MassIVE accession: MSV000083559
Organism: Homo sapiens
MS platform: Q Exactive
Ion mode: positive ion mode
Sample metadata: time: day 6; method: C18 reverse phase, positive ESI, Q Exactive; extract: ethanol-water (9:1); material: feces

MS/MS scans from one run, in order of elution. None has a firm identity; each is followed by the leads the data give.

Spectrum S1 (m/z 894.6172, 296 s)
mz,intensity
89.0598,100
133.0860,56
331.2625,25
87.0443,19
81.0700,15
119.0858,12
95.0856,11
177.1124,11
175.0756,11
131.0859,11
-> Fragments with one fitting formula: 131.0859 C10H11+, 119.0858 C9H11+, 95.0856 C7H11+, 89.0598 C4H9O2+, 87.0443 C4H7O2+, 81.0700 C6H9+.

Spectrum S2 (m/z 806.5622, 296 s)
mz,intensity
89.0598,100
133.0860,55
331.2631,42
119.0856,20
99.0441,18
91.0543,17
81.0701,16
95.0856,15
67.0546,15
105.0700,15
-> Fragments with one fitting formula: 119.0856 C9H11+, 105.0700 C8H9+, 95.0856 C7H11+, 91.0543 C7H7+, 89.0598 C4H9O2+, 81.0701 C6H9+, 67.0546 C5H7+.

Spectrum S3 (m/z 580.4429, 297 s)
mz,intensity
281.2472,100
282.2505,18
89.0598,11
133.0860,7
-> Likely formula C30H58O9 ([M+NH4]+, ion C30H62NO9+). Estimated probability 0.89.
Structure candidates for C30H58O9 [M+NH4]+, most likely first: CCCCCCC=CCCCCCCCC(=O)OCCOCCOCCOCCOCCOCCOCCO (in silico) 0.20; something else 0.80
Peaks: 281.2472 = C18H33O2+; 89.0598 = C4H9O2+
